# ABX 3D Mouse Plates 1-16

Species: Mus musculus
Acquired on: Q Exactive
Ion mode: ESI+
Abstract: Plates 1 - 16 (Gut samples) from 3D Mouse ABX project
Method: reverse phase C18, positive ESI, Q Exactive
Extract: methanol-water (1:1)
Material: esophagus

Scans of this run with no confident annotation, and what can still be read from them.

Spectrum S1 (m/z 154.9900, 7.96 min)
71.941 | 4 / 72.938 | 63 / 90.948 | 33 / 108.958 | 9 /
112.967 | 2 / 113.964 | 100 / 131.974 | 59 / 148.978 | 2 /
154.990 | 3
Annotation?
Reads as inorganic or metal-containing ion.

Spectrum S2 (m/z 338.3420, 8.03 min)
55.055 | 22 C4H7+ / 57.070 | 55 C4H9+ / 67.055 | 25 C5H7+ / 69.070 | 87 C5H9+ /
71.086 | 34 C5H11+ / 81.070 | 43 C6H9+ / 83.086 | 68 C6H11+ / 85.102 | 16 C6H13+ /
93.070 | 20 C7H9+ / 95.086 | 65 C7H11+ / 97.101 | 67 C7H13+ / 100.076 | 24 C5H10NO+ /
107.086 | 21 C8H11+ / 109.101 | 34 C8H13+ / 111.081 | 23 C7H11O+ / 111.117 | 29 C8H15+ /
114.092 | 23 C6H12NO+ / 121.101 | 28 C9H13+ / 123.117 | 11 C9H15+ / 125.096 | 17 C8H13O+ /
128.107 | 10 C7H14NO+ / 135.117 | 37 C10H15+ / 149.132 | 24 C11H17+ loss of C11H27NO / 189.005 | 9 /
191.001 | 9 / 303.305 | 39 C22H39+ loss of H2O + NH3 / 321.315 | 27 C22H41O+ loss of NH3 / 338.342 | 100 precursor
What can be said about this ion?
Likely formula C22H43NO ([M+H]+, ion C22H44NO+). Likely class: Fatty Acyls.

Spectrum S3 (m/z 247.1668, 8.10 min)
81.070 | 3 / 117.960 | 2 / 121.102 | 5 / 124.087 | 100 C6H10N3+ loss of C6H9N3
Best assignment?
Tentative composition C12H19N6+.

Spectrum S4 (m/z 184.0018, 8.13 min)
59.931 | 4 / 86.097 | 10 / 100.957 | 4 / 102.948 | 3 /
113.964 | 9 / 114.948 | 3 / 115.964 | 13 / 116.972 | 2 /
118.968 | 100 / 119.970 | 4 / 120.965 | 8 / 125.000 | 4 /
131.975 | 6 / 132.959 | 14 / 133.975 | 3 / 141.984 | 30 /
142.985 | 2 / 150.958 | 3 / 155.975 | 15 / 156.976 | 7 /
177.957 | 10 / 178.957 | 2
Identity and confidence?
Reads as inorganic or metal-containing ion.

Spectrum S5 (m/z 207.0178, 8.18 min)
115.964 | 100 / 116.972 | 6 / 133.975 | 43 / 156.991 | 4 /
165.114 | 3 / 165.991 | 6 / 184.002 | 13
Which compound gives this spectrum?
Reads as inorganic or metal-containing ion. A better scan would help confirm this.

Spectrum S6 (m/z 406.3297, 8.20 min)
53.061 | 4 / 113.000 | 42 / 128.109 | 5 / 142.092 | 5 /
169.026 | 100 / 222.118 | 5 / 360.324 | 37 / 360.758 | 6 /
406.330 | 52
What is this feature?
Tentative composition C23H45NNaO3+. A better scan would help confirm this.

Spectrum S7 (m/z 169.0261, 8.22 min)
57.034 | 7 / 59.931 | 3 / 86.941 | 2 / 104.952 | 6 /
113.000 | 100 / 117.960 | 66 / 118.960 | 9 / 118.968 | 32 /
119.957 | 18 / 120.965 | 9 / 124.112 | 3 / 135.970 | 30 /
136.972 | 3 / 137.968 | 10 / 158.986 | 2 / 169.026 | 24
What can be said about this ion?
The ion is C4H10O5P+. A better scan would help confirm this. Much of the strong signal is not assigned to this ion.

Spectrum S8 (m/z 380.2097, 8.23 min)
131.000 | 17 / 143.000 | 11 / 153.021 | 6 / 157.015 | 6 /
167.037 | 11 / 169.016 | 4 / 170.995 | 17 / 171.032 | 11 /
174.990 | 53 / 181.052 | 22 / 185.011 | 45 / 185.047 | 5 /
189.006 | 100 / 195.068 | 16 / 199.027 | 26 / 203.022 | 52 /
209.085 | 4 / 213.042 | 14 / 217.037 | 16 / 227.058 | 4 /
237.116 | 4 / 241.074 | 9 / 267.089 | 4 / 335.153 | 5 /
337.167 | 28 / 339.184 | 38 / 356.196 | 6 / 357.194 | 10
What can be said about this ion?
Reads as metal adduct ion.

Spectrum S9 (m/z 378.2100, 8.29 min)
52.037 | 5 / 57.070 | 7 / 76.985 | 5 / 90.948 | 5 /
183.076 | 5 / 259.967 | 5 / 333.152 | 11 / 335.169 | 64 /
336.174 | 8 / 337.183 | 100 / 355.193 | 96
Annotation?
Precursor loses C2H7N to 333.152. Low-mass fragments fit 57.070 C4H9+.

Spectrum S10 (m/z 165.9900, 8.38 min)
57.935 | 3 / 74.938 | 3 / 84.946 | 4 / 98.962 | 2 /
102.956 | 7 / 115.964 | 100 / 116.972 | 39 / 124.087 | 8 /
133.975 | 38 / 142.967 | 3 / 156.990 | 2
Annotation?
Reads as inorganic or metal-containing ion.

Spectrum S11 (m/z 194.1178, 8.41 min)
58.066 | 20 C3H8N+ loss of C8H8O2 / 107.049 | 1 / 111.968 | 2 / 112.967 | 5 /
130.977 | 2 / 135.044 | 59 C8H7O2+ loss of C3H9N / 148.977 | 2 / 176.082 | 1 /
194.118 | 100 precursor
Identity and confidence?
Tentatively (4-carboxyphenyl)methyl-trimethylazanium, C[N+](C)(C)Cc1ccc(C(=O)O)cc1 (C11H16NO2, [M]+).
Candidates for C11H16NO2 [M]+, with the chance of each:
- (4-carboxyphenyl)methyl-trimethylazanium, C[N+](C)(C)Cc1ccc(C(=O)O)cc1 0.58
- (3-carboxyphenyl)methyl-trimethylazanium, C[N+](C)(C)Cc1cccc(C(=O)O)c1 0.06
- other 0.36

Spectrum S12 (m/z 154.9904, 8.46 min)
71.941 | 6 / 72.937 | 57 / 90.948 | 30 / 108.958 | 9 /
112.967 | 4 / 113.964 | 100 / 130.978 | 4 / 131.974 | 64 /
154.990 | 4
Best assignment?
Reads as inorganic or metal-containing ion.

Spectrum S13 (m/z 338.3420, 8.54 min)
55.055 | 27 C4H7+ / 57.070 | 51 C4H9+ / 67.055 | 18 C5H7+ / 69.070 | 66 C5H9+ /
71.086 | 43 C5H11+ / 81.070 | 39 C6H9+ / 83.086 | 72 C6H11+ / 85.101 | 18 C6H13+ /
93.070 | 17 C7H9+ / 95.086 | 47 C7H11+ / 97.065 | 17 C6H9O+ / 97.101 | 62 C7H13+ /
100.076 | 17 C5H10NO+ / 107.085 | 16 C8H11+ / 109.101 | 33 C8H13+ / 111.117 | 32 C8H15+ /
114.092 | 25 C6H12NO+ / 121.101 | 29 C9H13+ / 123.117 | 18 C9H15+ / 125.096 | 16 C8H13O+ /
125.132 | 15 C9H17+ / 128.107 | 14 C7H14NO+ / 135.117 | 33 C10H15+ / 149.133 | 21 C11H17+ loss of C11H27NO /
163.148 | 19 C12H19+ loss of C10H25NO / 303.305 | 35 C22H39+ loss of H2O + NH3 / 321.316 | 40 C22H41O+ loss of NH3 / 338.342 | 100 precursor
What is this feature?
Likely formula C22H43NO ([M+H]+, ion C22H44NO+). Likely class: Fatty Acyls.

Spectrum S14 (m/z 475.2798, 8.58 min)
57.070 | 5 C4H9+ / 66.032 | 3 / 71.086 | 5 C5H11+ / 134.982 | 37 CH5NaO4P+ /
187.777 | 4 / 209.019 | 6 C4H11NaO6P+ / 341.307 | 24 C21H41O3+ loss of CH4NaO4P / 475.280 | 100 precursor
Annotation?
Tentatively CCCCCCCCCCCCCCCCCC(=O)OCC(O)COP(=O)(O)OC or a related isomer (C22H45O7P, [M+Na]+). Likely class: Glycerophospholipids.
Candidates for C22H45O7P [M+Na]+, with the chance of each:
- CCCCCCCCCCCCCCCCCC(=O)OCC(O)COP(=O)(O)OC 0.57
- CCCCCCCCCCCCCCCCCC(=O)OC(CO)COP(=O)(O)OC (in silico) 0.05
- other 0.38

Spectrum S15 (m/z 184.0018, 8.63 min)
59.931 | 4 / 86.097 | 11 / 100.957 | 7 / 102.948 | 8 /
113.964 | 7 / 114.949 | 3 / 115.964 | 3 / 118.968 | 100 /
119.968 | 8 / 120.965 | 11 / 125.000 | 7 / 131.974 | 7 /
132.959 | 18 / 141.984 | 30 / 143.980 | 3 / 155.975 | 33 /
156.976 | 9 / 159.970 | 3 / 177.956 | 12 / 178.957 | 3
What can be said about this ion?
Reads as inorganic or metal-containing ion.

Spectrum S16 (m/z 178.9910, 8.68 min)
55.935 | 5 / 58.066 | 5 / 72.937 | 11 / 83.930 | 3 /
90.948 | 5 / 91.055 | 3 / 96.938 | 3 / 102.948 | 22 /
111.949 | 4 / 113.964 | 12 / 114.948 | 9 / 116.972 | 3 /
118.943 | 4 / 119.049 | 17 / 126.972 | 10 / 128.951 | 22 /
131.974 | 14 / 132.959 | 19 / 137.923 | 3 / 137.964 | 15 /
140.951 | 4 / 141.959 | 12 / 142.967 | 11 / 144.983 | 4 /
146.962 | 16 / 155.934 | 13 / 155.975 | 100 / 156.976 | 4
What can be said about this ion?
Reads as inorganic or metal-containing ion.

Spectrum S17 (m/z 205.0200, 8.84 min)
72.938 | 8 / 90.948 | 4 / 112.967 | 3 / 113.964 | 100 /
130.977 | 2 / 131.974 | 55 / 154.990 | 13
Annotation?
Reads as inorganic or metal-containing ion.

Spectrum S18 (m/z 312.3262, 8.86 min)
57.070 | 6 C4H9+ / 88.076 | 16 C4H10NO+ / 91.907 | 4 / 161.929 | 4 /
163.066 | 4 / 184.890 | 5 / 293.676 | 4 / 312.327 | 100 precursor
Annotation?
Likely formula C20H41NO ([M+H]+, ion C20H42NO+).
Candidates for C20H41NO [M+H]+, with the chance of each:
- 4-hexadecylmorpholine, CCCCCCCCCCCCCCCCN1CCOCC1 0.38
- Icosanamide, CCCCCCCCCCCCCCCCCCCC(N)=O 0.11
- N,N-bis(2-ethylhexyl)-2-methylpropanamide, CCCCC(CC)CN(CC(CC)CCCC)C(=O)C(C)C 0.04
- N-octadecylacetamide, CCCCCCCCCCCCCCCCCCNC(C)=O 0.04
- other 0.43

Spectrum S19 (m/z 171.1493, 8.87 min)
72.045 | 52 C3H6NO+ loss of C6H13N / 83.086 | 17 C6H11+ loss of C3H8N2O / 88.908 | 4 / 88.994 | 3 /
89.071 | 90 C3H9N2O+ loss of C6H10 / 121.957 | 14 / 122.965 | 4 / 147.946 | 11 /
148.944 | 5 / 171.150 | 100 precursor
Which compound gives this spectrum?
Likely formula C9H18N2O ([M+H]+, ion C9H19N2O+).
Candidates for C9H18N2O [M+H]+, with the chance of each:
- 3-Cyclohexyl-1,1-dimethylurea, CN(C)C(=O)NC1CCCCC1 0.27
- other 0.73
